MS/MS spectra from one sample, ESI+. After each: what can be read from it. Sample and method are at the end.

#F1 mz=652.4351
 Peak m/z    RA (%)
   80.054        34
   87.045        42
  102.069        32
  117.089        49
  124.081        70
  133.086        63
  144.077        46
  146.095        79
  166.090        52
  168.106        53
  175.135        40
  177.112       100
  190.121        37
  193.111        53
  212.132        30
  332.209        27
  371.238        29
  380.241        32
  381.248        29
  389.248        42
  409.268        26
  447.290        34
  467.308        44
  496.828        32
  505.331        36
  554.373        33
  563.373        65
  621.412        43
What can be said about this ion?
Small ions: 87.045 C4H7O2+. tR 9.5 min.

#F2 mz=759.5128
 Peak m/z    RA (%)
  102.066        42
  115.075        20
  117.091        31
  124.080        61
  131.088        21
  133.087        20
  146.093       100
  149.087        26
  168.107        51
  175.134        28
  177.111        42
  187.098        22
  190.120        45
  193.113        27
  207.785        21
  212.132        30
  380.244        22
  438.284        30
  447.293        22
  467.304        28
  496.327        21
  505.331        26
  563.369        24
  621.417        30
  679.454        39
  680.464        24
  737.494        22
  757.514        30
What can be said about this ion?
No confident match or formula. tR 9.6 min.

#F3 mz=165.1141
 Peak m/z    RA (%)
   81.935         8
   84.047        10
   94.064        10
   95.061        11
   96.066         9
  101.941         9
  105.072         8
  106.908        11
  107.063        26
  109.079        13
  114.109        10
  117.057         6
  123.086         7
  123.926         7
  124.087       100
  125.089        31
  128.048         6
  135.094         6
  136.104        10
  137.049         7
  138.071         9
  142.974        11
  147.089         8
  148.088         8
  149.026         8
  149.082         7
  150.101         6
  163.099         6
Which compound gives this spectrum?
Best ion formula, uncertain: C8H13N4+. tR 9.6 min.
Fragment ions: 95.061: C5H7N2+ loss of C3H6N2; 124.087: C6H10N3+ loss of C2H3N; 148.088: C8H10N3+ loss of NH3; 149.082: C7H9N4+ loss of CH4

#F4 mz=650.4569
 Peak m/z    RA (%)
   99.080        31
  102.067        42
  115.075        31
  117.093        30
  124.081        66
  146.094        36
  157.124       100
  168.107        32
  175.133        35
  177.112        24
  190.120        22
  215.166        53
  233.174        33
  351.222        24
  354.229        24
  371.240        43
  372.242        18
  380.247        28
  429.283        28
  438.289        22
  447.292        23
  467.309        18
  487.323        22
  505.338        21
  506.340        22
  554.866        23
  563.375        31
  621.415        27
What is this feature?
Small ions: 157.124 C9H17O2+, 117.093 C6H13O2+. tR 9.6 min.

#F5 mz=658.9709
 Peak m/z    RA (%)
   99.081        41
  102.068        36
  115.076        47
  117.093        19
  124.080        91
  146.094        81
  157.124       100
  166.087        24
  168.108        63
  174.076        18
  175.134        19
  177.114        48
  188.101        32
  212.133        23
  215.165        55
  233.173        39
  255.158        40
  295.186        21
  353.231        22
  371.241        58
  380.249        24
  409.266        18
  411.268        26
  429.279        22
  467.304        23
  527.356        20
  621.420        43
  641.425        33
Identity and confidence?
Small ions: 157.124 C9H17O2+, 99.081 C6H11O+. tR 9.6 min.

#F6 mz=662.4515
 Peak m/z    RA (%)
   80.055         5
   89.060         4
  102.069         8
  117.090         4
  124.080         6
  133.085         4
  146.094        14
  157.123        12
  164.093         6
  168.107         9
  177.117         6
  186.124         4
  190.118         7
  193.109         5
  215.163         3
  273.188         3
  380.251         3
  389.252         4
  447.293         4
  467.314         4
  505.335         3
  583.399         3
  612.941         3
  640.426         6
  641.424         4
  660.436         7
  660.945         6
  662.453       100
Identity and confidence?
Best ion formula, uncertain: C34H64NO11+. This spectrum alone may not be enough to confirm it. tR 9.7 min.

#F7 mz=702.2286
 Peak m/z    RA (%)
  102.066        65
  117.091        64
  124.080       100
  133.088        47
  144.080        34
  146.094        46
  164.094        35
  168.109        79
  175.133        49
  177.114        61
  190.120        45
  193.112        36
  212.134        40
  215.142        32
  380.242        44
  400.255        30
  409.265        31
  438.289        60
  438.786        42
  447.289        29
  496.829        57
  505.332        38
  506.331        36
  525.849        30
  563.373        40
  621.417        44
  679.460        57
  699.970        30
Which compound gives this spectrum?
Unknown. tR 9.9 min.

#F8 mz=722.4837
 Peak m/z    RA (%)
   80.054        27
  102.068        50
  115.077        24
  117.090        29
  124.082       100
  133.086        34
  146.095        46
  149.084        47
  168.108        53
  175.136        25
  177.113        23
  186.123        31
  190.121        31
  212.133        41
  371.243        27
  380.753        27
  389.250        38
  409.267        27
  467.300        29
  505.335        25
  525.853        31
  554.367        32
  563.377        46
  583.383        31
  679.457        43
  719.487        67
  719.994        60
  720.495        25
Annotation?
Small ions: 115.077 C6H11O2+. tR 10.0 min.

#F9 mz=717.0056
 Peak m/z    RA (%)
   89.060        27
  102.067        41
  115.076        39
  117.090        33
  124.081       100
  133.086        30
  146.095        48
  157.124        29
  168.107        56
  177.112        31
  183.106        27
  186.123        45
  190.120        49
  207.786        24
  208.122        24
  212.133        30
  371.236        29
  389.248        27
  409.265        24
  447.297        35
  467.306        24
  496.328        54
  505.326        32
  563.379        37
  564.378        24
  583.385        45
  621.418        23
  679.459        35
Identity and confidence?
Small ions: 115.076 C6H11O2+, 89.060 C4H9O2+. Possible markers: 89.060 (polyethylene glycol unit). tR 10.0 min.

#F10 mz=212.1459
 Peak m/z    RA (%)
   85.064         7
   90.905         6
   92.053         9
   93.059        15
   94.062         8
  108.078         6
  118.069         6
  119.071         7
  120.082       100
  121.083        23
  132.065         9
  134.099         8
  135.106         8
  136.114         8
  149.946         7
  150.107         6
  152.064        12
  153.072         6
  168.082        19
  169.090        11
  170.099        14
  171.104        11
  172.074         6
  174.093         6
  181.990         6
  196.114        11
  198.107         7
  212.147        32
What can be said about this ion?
Losses from the precursor: C3H6 to 170.099. Small ions: 120.082 C8H10N+. Possible markers: 120.082 (phenylalanine immonium). Formula candidates: C12H22NS+ (42% of fragment height). tR 10.1 min.

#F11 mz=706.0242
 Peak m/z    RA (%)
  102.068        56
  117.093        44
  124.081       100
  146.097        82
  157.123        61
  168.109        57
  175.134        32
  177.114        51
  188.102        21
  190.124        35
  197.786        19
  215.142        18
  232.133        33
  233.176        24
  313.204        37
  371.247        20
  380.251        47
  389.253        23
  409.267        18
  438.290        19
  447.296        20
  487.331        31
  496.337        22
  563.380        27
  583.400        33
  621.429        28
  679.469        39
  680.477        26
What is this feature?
Small ions: 157.123 C9H17O2+, 146.097 C10H12N+. tR 10.1 min.

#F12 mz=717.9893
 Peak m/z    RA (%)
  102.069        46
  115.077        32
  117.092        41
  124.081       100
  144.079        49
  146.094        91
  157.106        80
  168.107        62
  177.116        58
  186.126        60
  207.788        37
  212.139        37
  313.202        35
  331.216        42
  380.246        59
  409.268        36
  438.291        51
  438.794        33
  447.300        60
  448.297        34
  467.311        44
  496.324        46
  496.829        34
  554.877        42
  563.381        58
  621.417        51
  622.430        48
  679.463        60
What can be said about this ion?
Small ions: 117.092 C6H13O2+, 115.077 C6H11O2+. tR 10.2 min.

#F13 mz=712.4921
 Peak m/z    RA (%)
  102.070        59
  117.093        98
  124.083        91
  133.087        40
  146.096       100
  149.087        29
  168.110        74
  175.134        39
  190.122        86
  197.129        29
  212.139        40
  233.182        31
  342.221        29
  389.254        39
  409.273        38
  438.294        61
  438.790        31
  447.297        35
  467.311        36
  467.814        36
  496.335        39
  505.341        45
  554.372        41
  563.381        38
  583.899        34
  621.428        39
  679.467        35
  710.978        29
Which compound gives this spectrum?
Losses from the precursor: C3H9NO2 to 621.428. tR 10.2 min.

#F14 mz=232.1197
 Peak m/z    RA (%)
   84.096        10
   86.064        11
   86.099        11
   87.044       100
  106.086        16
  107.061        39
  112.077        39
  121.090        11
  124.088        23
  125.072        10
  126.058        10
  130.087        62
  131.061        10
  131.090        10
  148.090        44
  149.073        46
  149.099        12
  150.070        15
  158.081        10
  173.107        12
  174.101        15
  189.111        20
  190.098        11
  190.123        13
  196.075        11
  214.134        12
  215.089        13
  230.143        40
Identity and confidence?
Best ion formula, uncertain: C10H18NO5+. This spectrum alone may not be enough to confirm it. tR 10.3 min.

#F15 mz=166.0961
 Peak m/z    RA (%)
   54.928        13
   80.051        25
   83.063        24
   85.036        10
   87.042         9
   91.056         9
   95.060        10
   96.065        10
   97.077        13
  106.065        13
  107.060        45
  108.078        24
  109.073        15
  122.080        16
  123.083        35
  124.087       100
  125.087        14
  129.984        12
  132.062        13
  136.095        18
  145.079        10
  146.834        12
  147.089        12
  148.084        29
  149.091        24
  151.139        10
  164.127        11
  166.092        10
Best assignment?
Best ion formula, uncertain: C8H12N3O+. A better scan would help confirm this. Much of the strong signal is not assigned to this ion. tR 11.0 min.

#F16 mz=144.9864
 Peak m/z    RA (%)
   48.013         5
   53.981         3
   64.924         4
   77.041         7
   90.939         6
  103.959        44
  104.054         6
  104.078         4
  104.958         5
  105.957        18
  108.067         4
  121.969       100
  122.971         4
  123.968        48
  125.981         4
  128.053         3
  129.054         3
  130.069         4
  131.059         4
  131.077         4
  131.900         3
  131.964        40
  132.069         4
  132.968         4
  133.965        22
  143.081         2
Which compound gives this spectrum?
Reads as inorganic or metal-containing ion. tR 11.0 min.

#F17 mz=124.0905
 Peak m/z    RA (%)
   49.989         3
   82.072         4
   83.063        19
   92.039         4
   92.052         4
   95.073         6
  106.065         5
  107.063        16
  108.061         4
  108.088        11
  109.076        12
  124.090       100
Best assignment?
Losses from the precursor: NH3 to 107.063. tR 11.0 min.

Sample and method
Organism or sample type: Bacillus pumilus with Zea mays
MS platform: maXis
Preparation in this study: Rhizosphere extracted with 80% methanol; maXis QTOF, C18 column, positive mode, 5 µL injection.
Treatment: Bacillus pumilus inoculation
Method: C18 column, positive mode, maXis
Extract: 80% methanol
Material: maize rhizosphere
Study: 2015 10 05 BacilliInteractions
